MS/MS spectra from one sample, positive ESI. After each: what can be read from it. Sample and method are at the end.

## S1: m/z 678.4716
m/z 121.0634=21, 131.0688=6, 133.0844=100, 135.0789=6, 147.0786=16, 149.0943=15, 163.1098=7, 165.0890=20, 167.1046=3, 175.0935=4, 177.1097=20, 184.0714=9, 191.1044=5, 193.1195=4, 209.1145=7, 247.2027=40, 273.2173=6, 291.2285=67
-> [M+NH4]+ of C35H64O11; a weak lead is CCCCCCCCCc1ccc(OCCOCCOCCOCCOCCOCCOCCOCCOCCOCCO)cc1 or something close to it. Class: Phenol ethers. (p = 0.53). Eluted at 16.6 min.
Candidates for C35H64O11 [M+NH4]+, with the chance of each: CCCCCCCCCc1ccc(OCCOCCOCCOCCOCCOCCOCCOCCOCCOCCO)cc1: 0.18; CC(C)CC(C)CC(C)c1ccc(OCCOCCOCCOCCOCCOCCOCCOCCOCCOCCO)cc1: 0.06; CCC(C)CCC(CC)c1ccc(OCCOCCOCCOCCOCCOCCOCCOCCOCCOCCO)cc1: 0.06; CCCCCCC(C)(C)c1ccc(OCCOCCOCCOCCOCCOCCOCCOCCOCCOCCO)cc1: 0.04; CC(C)CCCCCCc1ccc(OCCOCCOCCOCCOCCOCCOCCOCCOCCOCCO)cc1: 0.03; something else: 0.63
Peaks: 291.2285 = C19H31O2+; 273.2173 = C19H29O+; 247.2027 = C17H27O+; 209.1145 = C12H17O3+; 193.1195 = C12H17O2+; 191.1044 = C12H15O2+; 177.1097 = C8H17O4+; 165.0890 = C10H13O2+; 163.1098 = C11H15O+; 149.0943 = C10H13O+; 147.0786 = C10H11O+; 135.0789 = C9H11O+; 133.0844 = C6H13O3+; 131.0688 = C6H11O3+; 121.0634 = C8H9O+

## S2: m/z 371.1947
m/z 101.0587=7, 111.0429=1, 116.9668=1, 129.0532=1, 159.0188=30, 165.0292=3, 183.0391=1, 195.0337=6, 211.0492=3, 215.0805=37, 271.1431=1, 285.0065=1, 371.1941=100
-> Reads as metal adduct ion. (p = 0.51). Eluted at 15.7 min.

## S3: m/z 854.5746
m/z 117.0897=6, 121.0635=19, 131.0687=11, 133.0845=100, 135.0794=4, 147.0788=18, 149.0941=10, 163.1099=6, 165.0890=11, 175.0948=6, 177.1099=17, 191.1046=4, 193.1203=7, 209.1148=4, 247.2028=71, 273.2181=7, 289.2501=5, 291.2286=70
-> [M+NH4]+ of C43H80O15; a weak lead is CCCCCCCCCc1ccc(OCCOCCOCCOCCOCCOCCOCCOCCOCCOCCOCCOCCOCCOCCO)cc1 or something close to it. Class: Phenol ethers. (p = 0.52). Eluted at 15.1 min.
Candidates for C43H80O15 [M+NH4]+, with the chance of each: CCCCCCCCCc1ccc(OCCOCCOCCOCCOCCOCCOCCOCCOCCOCCOCCOCCOCCOCCO)cc1: 0.12; CCC(C)CCC(CC)c1ccc(OCCOCCOCCOCCOCCOCCOCCOCCOCCOCCOCCOCCOCCOCCO)cc1: 0.04; CCCCCCC(C)(C)c1ccc(OCCOCCOCCOCCOCCOCCOCCOCCOCCOCCOCCOCCOCCOCCO)cc1: 0.03; something else: 0.81
Peaks: 291.2286 = C19H31O2+; 289.2501 = C20H33O+; 273.2181 = C19H29O+; 247.2028 = C17H27O+; 209.1148 = C12H17O3+; 193.1203 = C12H17O2+; 191.1046 = C12H15O2+; 177.1099 = C8H17O4+; 175.0948 = C8H15O4+; 165.0890 = C10H13O2+; 163.1099 = C11H15O+; 149.0941 = C10H13O+; 147.0788 = C10H11O+; 133.0845 = C6H13O3+; 131.0687 = C6H11O3+; 121.0635 = C8H9O+; 117.0897 = C6H13O2+

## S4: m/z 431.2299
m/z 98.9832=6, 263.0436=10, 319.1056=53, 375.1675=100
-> Neutral losses: C4H8 to 375.1675. Tentative formulas, best first: C25H36O4P+ 0.67. Top candidate: [M+H]+ of C25H35O4P. If C25H36O4P+: fragments: 375.1675 C21H28O4P+, 319.1056 C17H20O4P+, 263.0436 C13H12O4P+, 98.9832 H4O4P+. Eluted at 16.2 min.

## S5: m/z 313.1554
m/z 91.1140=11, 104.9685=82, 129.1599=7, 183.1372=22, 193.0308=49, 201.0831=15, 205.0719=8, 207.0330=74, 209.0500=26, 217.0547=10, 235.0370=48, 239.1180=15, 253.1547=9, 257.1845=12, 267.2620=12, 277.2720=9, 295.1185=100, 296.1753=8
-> The ion is C23H21O+. A better scan would help confirm this. Some main peaks are unassigned, so the spectrum may be mixed. Eluted at 15.9 min.

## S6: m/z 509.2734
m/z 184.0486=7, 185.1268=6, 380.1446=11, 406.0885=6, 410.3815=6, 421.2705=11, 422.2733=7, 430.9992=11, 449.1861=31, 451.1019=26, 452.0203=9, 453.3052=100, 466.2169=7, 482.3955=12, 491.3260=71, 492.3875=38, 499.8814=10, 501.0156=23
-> Ion formula probably C29H43NaO4P+. This ion alone may not settle the call. Eluted at 16.9 min.

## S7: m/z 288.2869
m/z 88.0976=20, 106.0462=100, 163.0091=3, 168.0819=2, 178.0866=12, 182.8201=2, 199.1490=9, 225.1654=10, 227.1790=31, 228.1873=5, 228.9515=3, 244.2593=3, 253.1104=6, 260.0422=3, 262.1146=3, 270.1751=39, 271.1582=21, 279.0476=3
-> Ion formula probably C17H38NO2+. Some main peaks are unassigned, so the spectrum may be mixed. Eluted at 15.4 min.

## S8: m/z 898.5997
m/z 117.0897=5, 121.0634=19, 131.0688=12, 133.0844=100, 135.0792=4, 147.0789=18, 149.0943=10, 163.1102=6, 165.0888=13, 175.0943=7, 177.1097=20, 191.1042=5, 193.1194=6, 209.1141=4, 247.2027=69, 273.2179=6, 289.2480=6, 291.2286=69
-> [M+NH4]+ of C45H84O16; a weak lead is CCCCCCCCCc1ccc(OCCOCCOCCOCCOCCOCCOCCOCCOCCOCCOCCOCCOCCOCCOCCO)cc1 or something close to it. (p = 0.52). Eluted at 15.0 min.
Candidates for C45H84O16 [M+NH4]+, with the chance of each: CCCCCCCCCc1ccc(OCCOCCOCCOCCOCCOCCOCCOCCOCCOCCOCCOCCOCCOCCOCCO)cc1: 0.13; CCCCCC(C)(CC)c1ccc(OCCOCCOCCOCCOCCOCCOCCOCCOCCOCCOCCOCCOCCOCCOCCO)cc1: 0.04; something else: 0.83
Peaks: 291.2286 = C19H31O2+; 273.2179 = C19H29O+; 247.2027 = C17H27O+; 209.1141 = C12H17O3+; 193.1194 = C12H17O2+; 191.1042 = C12H15O2+; 177.1097 = C8H17O4+; 175.0943 = C8H15O4+; 165.0888 = C10H13O2+; 163.1102 = C11H15O+; 149.0943 = C10H13O+; 147.0789 = C10H11O+; 135.0792 = C9H11O+; 133.0844 = C6H13O3+; 131.0688 = C6H11O3+; 121.0634 = C8H9O+; 117.0897 = C6H13O2+

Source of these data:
Source: Homo sapiens
Acquired on: LTQ Orbitrap Velos
Study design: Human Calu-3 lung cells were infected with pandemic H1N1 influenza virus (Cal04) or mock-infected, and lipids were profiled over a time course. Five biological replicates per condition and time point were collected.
Material: cultured lung cells, lipid extract
Method: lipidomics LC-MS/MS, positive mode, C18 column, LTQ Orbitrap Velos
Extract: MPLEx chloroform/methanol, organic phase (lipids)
Time: 24 h
Treatment: pandemic H1N1 influenza virus (Cal04)
Strain: Calu-3
Data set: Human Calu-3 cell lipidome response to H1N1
